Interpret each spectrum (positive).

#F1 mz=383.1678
strong (>30%): 123.0416 137.0574 [C6H10NaO2+] 121.0623 [C6H10NaO+] 253.1052 [C11H18NaO5+]
medium (5-30%): 179.0681 [C8H12NaO3+] 89.1073 237.1098 [C11H18NaO4+] 195.0996 [C9H16NaO3+] 383.1651 [precursor] 123.0803 295.1505 193.0841 [C9H14NaO3+] 177.0884 [C9H14NaO2+] 135.0782 [C7H12NaO+] 181.0833 [C8H14NaO3+] 253.1412 [C12H22NaO4+] 97.0649 [C6H9O+] 163.0730 [C8H12NaO2+] 164.0808 151.0730 [C7H12NaO2+] 197.0793 [C8H14NaO4+] 125.0210 [C4H6NaO3+] 209.0777 [C9H14NaO4+] 109.1010 [C8H13+] 165.0530 [C7H10NaO3+] 153.0523 [C6H10NaO3+] 109.0651 [C7H9O+] 211.0954
Result: C17H28NaO8+; most likely C17H28O8 as [M+Na]+. No structure assigned. Observed at 9.8 min.

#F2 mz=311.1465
strong (>30%): 311.1465 [precursor] 123.0418 237.1102 [C11H18NaO4+ loss of C3H6O2] 181.0839 [C8H14NaO3+]
medium (5-30%): 179.0679 [C8H12NaO3+] 137.0575 [C6H10NaO2+] 123.0803 193.0832 [C9H14NaO3+] 97.0650 [C6H9O+] 99.0441 [C5H7O2+] 253.1420 [C12H22NaO4+ loss of C2H2O2] 195.0997 [C9H16NaO3+] 125.0212 [C4H6NaO3+] 253.1049 [C11H18NaO5+ loss of C3H6O] 175.0343 139.0743 109.1012 [C8H13+] 121.0626 [C6H10NaO+] 95.0855 [C7H11+] 223.0939 [C10H16NaO4+ loss of C4H8O2] 111.0805 [C7H11O+] 137.0965 [C9H13O+]
weak (<5%): 119.0855 [C9H11+] 95.0475 [C4H8NaO+] 125.0955 [C8H13O+] 293.2111 121.1012 [C9H13+] 163.0732 [C8H12NaO2+]
Result: C14H24NaO6+; most likely C14H24O6 as [M+Na]+. No structure assigned. Observed at 9.8 min.

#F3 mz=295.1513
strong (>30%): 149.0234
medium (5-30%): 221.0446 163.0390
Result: Tentative composition C14H24NaO5+. A better scan would help confirm this. Observed at 9.8 min.

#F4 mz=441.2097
strong (>30%): 123.0417 137.0575 [C6H10NaO2+]
medium (5-30%): 237.1101 [C11H18NaO4+] 311.1470 [C14H24NaO6+] 251.1259 [C12H20NaO4+] 121.0623 [C6H10NaO+] 179.0680 [C8H12NaO3+] 253.1045 [C11H18NaO5+] 177.0893 [C9H14NaO2+] 181.0842 [C8H14NaO3+] 193.0837 [C9H14NaO3+] 197.0789 [C8H14NaO4+] 235.1312 [C12H20NaO3+] 165.0522 [C7H10NaO3+] 195.0994 [C9H16NaO3+] 279.1209 [C13H20NaO5+] 123.0807 90.9768 97.0649 [C6H9O+] 211.0941 [C9H16NaO4+]
weak (<5%): 253.1413 [C12H22NaO4+] 221.1146 [C11H18NaO3+] 99.0443 [C5H7O2+] 80.0234 239.0890 [C10H16NaO5+] 113.0598 [C6H9O2+] 293.1353 [C14H22NaO5+] 135.0779 [C7H12NaO+]
Result: C20H34NaO9+; most likely C20H34O9 as [M+Na]+. No structure assigned. Observed at 9.8 min.

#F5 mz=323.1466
strong (>30%): 323.1472 [precursor]
medium (5-30%): 265.1049 [C12H18NaO5+ loss of C3H6O] 235.1309 [C12H20NaO3+ loss of C3H4O3] 123.0417 193.0840 [C9H14NaO3+] 209.0786 [C9H14NaO4+] 177.0889 [C9H14NaO2+] 137.0578 [C6H10NaO2+] 237.1100 [C11H18NaO4+ loss of C4H6O2]
weak (<5%): 123.0805 277.1410 [C14H22NaO4+ loss of CH2O2] 219.0998 [C11H16NaO3+] 207.1356 [C11H20NaO2+] 121.0625 [C6H10NaO+] 191.0687 [C9H12NaO3+] 263.1265 [C13H20NaO4+ loss of C2H4O2] 179.0680 [C8H12NaO3+] 109.0648 [C7H9O+] 137.0963 [C9H13O+] 249.1104 [C12H18NaO4+ loss of C3H6O2] 223.0941 [C10H16NaO4+] 175.1107 165.0893 [C8H14NaO2+] 121.1008 [C9H13+] 205.0836 [C10H14NaO3+] 305.2072 95.0856 [C7H11+] 97.0648 [C6H9O+]
Result: C15H24NaO6+; most likely C15H24O6 as [M+Na]+. No structure assigned. Observed at 9.8 min.

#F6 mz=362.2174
strong (>30%): 99.0441 [C5H7O2+] 97.0649 [C6H9O+] 113.0599 [C6H9O2+] 101.0598 [C5H9O2+] 111.0805 [C7H11O+] 123.0803 90.9766
medium (5-30%): 95.0855 [C7H11+] 115.0756 [C6H11O2+] 158.9644 85.0650 [C5H9O+] 157.0865 [C8H13O3+] 95.0492 [C6H7O+] 93.0701 [C7H9+] 109.1013 [C8H13+] 109.0649 [C7H9O+] 169.0857 [C9H13O3+] 141.0911 [C8H13O2+] 79.0546 [C6H7+] 107.0858 [C8H11+] 277.1430 [C16H21O4+ loss of CH11NO3] 137.0966 [C9H13O+] 81.0702 [C6H9+] 139.0752 [C8H11O2+] 123.1169 [C9H15+] 226.9520 121.1011 [C9H13+] 125.0957 [C8H13O+]
Result: C17H32NO7+; most likely C17H28O7 as [M+NH4]+. No structure assigned. Observed at 9.8 min.

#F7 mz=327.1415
strong (>30%): 137.0574 [C6H10NaO2+] 123.0417 197.0786 [C8H14NaO4+] 327.1410 [precursor] 121.0628 [C6H10NaO+]
medium (5-30%): 123.0806 125.0213 [C4H6NaO3+] 253.1055 [C11H18NaO5+ loss of C3H6O2] 181.0838 [C8H14NaO3+] 111.0805 [C7H11O+] 139.0736 [C6H12NaO2+] 97.0649 [C6H9O+] 179.0677 [C8H12NaO3+] 95.0857 [C7H11+] 237.1103 [C11H18NaO4+ loss of C3H6O3] 151.0742 253.1409 [C12H22NaO4+ loss of C2H2O3] 121.1014 [C9H13+] 209.0783 [C9H14NaO4+] 109.1013 [C8H13+] 191.0293 164.0811 99.0440 [C5H7O2+] 113.0598 [C6H9O2+] 211.0936 [C9H16NaO4+] 137.0964 [C9H13O+] 99.0804 [C6H11O+] 195.0999 [C9H16NaO3+]
Result: C14H24NaO7+; most likely C14H24O7 as [M+Na]+. No structure assigned. Observed at 9.8 min.

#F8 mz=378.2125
strong (>30%): 97.0649 [C6H9O+] 99.0441 [C5H7O2+] 113.0598 [C6H9O2+] 85.0649 [C5H9O+]
medium (5-30%): 115.0755 [C6H11O2+] 123.0804 111.0806 [C7H11O+] 101.0598 [C5H9O2+] 141.0911 [C8H13O2+] 131.0703 [C6H11O3+] 95.0856 [C7H11+] 83.0492 [C5H7O+] 87.0442 [C4H7O2+] 85.0284 [C4H5O2+] 95.0492 [C6H7O+] 378.2130 [precursor] 109.0648 [C7H9O+] 79.0545 [C6H7+] 93.0700 [C7H9+] 137.0964 [C9H13O+] 142.0992 155.1067 [C9H15O2+] 99.0804 [C6H11O+] 81.0702 [C6H9+] 75.0444 [C3H7O2+] 121.1010 [C9H13+] 127.0751 [C7H11O2+] 125.0597 [C7H9O2+]
Result: Tentative composition C17H32NO8+. A better scan would help confirm this. Observed at 9.8 min.

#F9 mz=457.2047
strong (>30%): 137.0574 [C6H10NaO2+] 123.0417 121.0625 [C6H10NaO+]
medium (5-30%): 197.0787 [C8H14NaO4+] 179.0677 [C8H12NaO3+] 193.0845 [C9H14NaO3+] 165.0525 [C7H10NaO3+] 267.1216 [C12H20NaO5+] 253.1050 [C11H18NaO5+] 164.0810 181.0837 [C8H14NaO3+] 327.1414 [C14H24NaO7+] 457.2026 [precursor] 195.0995 [C9H16NaO3+] 123.0804 237.1099 [C11H18NaO4+] 163.0728 [C8H12NaO2+] 295.1521 [C14H24NaO5+]
weak (<5%): 139.0746 [C8H11O2+] 221.1154 [C11H18NaO3+] 207.0990 [C10H16NaO3+] 253.1402 125.0212 369.1899 177.0898 209.0782 113.0596 239.0902
Result: C20H34NaO10+; most likely C20H34O10 as [M+Na]+. No structure assigned. Observed at 9.8 min.

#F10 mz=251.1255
strong (>30%): 251.1256 [precursor] 193.0837 [C9H14NaO3+ loss of C3H6O]
medium (5-30%): 83.0493 [C5H7O+] 123.0803
weak (<5%): 163.1118 [C11H15O+ loss of CH5NaO3] 210.1565 123.0416
Result: C12H20NaO4+; most likely C12H20O4 as [M+Na]+. No structure assigned. Observed at 9.9 min.

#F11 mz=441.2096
strong (>30%): 123.0417 137.0575 [C6H10NaO2+] 237.1100 [C11H18NaO4+]
medium (5-30%): 311.1473 [C14H24NaO6+] 441.2034 121.0628 [C6H10NaO+] 251.1255 [C12H20NaO4+] 181.0840 [C8H14NaO3+] 253.1044 [C11H18NaO5+] 179.0671 [C8H12NaO3+] 177.0884 [C9H14NaO2+] 197.0786 [C8H14NaO4+] 193.0838 [C9H14NaO3+] 165.0527 [C7H10NaO3+] 239.0894 [C10H16NaO5+] 195.0990 [C9H16NaO3+] 235.1310 [C12H20NaO3+] 163.0732 [C8H12NaO2+] 211.0939 [C9H16NaO4+] 164.0804 223.0939 [C10H16NaO4+] 123.0805 179.1043 [C9H16NaO2+] 90.9768 367.1724 [C17H28NaO7+ loss of C3H6O2]
weak (<5%): 293.1363 [C14H22NaO5+] 196.0706 253.1412 [C12H22NaO4+]
Result: C20H34NaO9+; most likely C20H34O9 as [M+Na]+. No structure assigned. Observed at 9.9 min.

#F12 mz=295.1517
strong (>30%): 90.9767 295.1518 [precursor] 237.1099 [C11H18NaO4+ loss of C3H6O] 158.9642 123.0417 195.0993 [C9H16NaO3+] 179.0681 [C8H12NaO3+]
medium (5-30%): 149.0234 123.0805 226.9518 181.0836 [C8H14NaO3+] 137.0576 [C6H10NaO2+] 221.1153 [C11H18NaO3+ loss of C3H6O2] 221.0461
weak (<5%): 99.0443 [C5H7O2+] 179.1039 [C9H16NaO2+] 109.1015 [C8H13+] 235.1315 [C12H20NaO3+ loss of C2H4O2] 97.0648 165.0891 121.1013 137.0962 95.0856 177.0886 159.1170 163.0392 207.0994 107.0856
Result: Tentative composition C14H24NaO5+. Observed at 9.9 min.

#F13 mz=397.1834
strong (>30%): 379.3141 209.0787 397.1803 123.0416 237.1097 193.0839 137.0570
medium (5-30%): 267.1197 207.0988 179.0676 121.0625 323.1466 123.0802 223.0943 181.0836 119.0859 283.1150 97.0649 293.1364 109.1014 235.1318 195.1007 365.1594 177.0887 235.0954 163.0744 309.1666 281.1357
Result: Fragments with one fitting formula: 119.0859 C9H11+, 109.1014 C8H13+, 97.0649 C6H9O+. Observed at 9.9 min.

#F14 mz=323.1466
strong (>30%): 323.1472 [precursor]
medium (5-30%): 265.1049 [C12H18NaO5+ loss of C3H6O] 235.1307 [C12H20NaO3+ loss of C3H4O3] 123.0418 193.0833 [C9H14NaO3+] 209.0782 [C9H14NaO4+] 207.1356 [C11H20NaO2+] 237.1096 [C11H18NaO4+ loss of C4H6O2] 177.0893 [C9H14NaO2+] 137.0571 [C6H10NaO2+]
weak (<5%): 249.1824 305.2107 277.1410 [C14H22NaO4+ loss of CH2O2] 123.0804 155.0316 [C5H8NaO4+] 219.0991 [C11H16NaO3+] 179.0682 [C8H12NaO3+] 263.1268 [C13H20NaO4+ loss of C2H4O2] 137.0963 [C9H13O+] 249.1106 [C12H18NaO4+ loss of C3H6O2] 191.0682 [C9H12NaO3+] 121.0625 [C6H10NaO+] 221.1519 [C12H22NaO2+] 305.1357 [C15H22NaO5+ loss of H2O] 219.1354 [C12H20NaO2+] 205.0843 [C10H14NaO3+] 123.1165 [C9H15+] 263.1979
Result: C15H24NaO6+; most likely C15H24O6 as [M+Na]+. No structure assigned. Observed at 9.9 min.

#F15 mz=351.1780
strong (>30%): 351.1780 [precursor] 293.1364 [C14H22NaO5+ loss of C3H6O]
medium (5-30%): 123.0417 235.0944 [C11H16NaO4+] 237.1102 [C11H18NaO4+] 179.0684 [C8H12NaO3+] 233.1152 [C12H18NaO3+] 235.1315 [C12H20NaO3+] 193.0834 [C9H14NaO3+] 123.0804 291.1573 [C15H24NaO4+ loss of C2H4O2]
weak (<5%): 137.0577 [C6H10NaO2+] 221.1151 [C11H18NaO3+] 291.1207 [C14H20NaO5+ loss of C3H8O] 137.0965 [C9H13O+] 177.0891 [C9H14NaO2+] 277.1411 [C14H22NaO4+ loss of C3H6O2] 251.1259 [C12H20NaO4+] 95.0856 [C7H11+] 277.1766 [C15H26NaO3+ loss of C2H2O3] 181.0836 [C8H14NaO3+] 195.1001 [C9H16NaO3+] 121.0621 [C6H10NaO+] 97.0653 [C6H9O+] 221.0806 163.0741 [C8H12NaO2+] 109.1013 119.0857
Result: C17H28NaO6+; most likely C17H28O6 as [M+Na]+. No structure assigned. Observed at 9.9 min.

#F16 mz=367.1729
strong (>30%): 123.0417 237.1097 [C11H18NaO4+] 137.0574 [C6H10NaO2+] 367.1726 [precursor] 179.0677 [C8H12NaO3+] 121.0626 [C6H10NaO+]
medium (5-30%): 193.0839 [C9H14NaO3+] 164.0810 293.1376 [C16H21O5+ loss of CH7NaO2] 123.0808 165.0524 [C7H10NaO3+] 195.0990 [C9H16NaO3+] 309.1675 [C15H26NaO5+ loss of C2H2O2] 177.0888 [C9H14NaO2+] 309.1309 [C14H22NaO6+ loss of C3H6O] 125.0212 [C4H6NaO3+] 209.0784 [C9H14NaO4+] 181.0836 [C8H14NaO3+] 235.1305 [C12H20NaO3+] 253.1040 [C11H18NaO5+] 163.0724 [C8H12NaO2+] 279.1566 [C14H24NaO4+ loss of C3H4O3] 251.1257 [C12H20NaO4+] 299.1590 113.0596 [C6H9O2+]
weak (<5%): 135.0790 [C7H12NaO+] 221.1147 [C11H18NaO3+] 293.1675
Result: C17H28NaO7+; most likely C17H28O7 as [M+Na]+. No structure assigned. Observed at 9.9 min.

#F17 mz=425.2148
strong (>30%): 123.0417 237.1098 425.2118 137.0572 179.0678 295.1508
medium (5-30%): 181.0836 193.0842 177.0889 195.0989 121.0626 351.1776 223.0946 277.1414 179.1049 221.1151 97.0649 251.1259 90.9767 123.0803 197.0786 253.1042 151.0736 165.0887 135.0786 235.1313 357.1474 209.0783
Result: Fragments with one fitting formula: 97.0649 C6H9O+. Ranked ion formulas (unconfirmed): C20H34NaO8+ (97% of fragment height). Observed at 9.9 min.

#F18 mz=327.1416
strong (>30%): 123.0418 137.0574 [C6H10NaO2+] 197.0786 [C8H14NaO4+] 327.1409 [precursor] 121.0626 [C6H10NaO+]
medium (5-30%): 253.1059 [C11H18NaO5+ loss of C3H6O2] 139.0734 [C6H12NaO2+] 123.0806 125.0210 [C4H6NaO3+] 181.0835 [C8H14NaO3+] 95.0857 [C7H11+] 237.1098 [C11H18NaO4+ loss of C3H6O3] 253.1407 [C12H22NaO4+ loss of C2H2O3] 121.1014 [C9H13+] 109.1013 [C8H13+] 195.0994 [C9H16NaO3+] 97.0649 [C6H9O+] 179.0686 [C8H12NaO3+] 269.1362 [C12H22NaO5+ loss of C2H2O2] 81.0700 [C6H9+] 119.0856 [C9H11+] 109.0650 [C7H9O+] 99.0441 [C5H7O2+] 164.0802 193.0832 [C9H14NaO3+] 83.0857 [C6H11+] 107.0856 [C8H11+] 211.0952 [C9H16NaO4+]
Result: C14H24NaO7+; most likely C14H24O7 as [M+Na]+. No structure assigned. Observed at 10.0 min.

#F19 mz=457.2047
strong (>30%): 123.0417 137.0574 [C6H10NaO2+] 121.0625 [C6H10NaO+]
medium (5-30%): 197.0782 [C8H14NaO4+] 179.0677 [C8H12NaO3+] 253.1041 [C11H18NaO5+] 164.0807 165.0525 [C7H10NaO3+] 193.0839 [C9H14NaO3+] 327.1432 267.1201 [C12H20NaO5+] 237.1109 [C11H18NaO4+] 181.0840 [C8H14NaO3+] 221.1154 [C11H18NaO3+] 195.0997 [C9H16NaO3+] 99.0440 [C5H7O2+] 97.0650 [C6H9O+]
weak (<5%): 123.0805 251.1261 [C12H20NaO4+] 223.0943 [C10H16NaO4+] 163.0733 [C8H12NaO2+] 135.0791 [C7H12NaO+] 211.0937 [C9H16NaO4+] 295.1502 125.0206 113.0597 179.1056 196.0701
Result: C20H34NaO10+; most likely C20H34O10 as [M+Na]+. No structure assigned. Observed at 10.0 min.

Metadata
Source given for the study: Coral
Acquired on: Q Exactive
Project: Coral Organelles
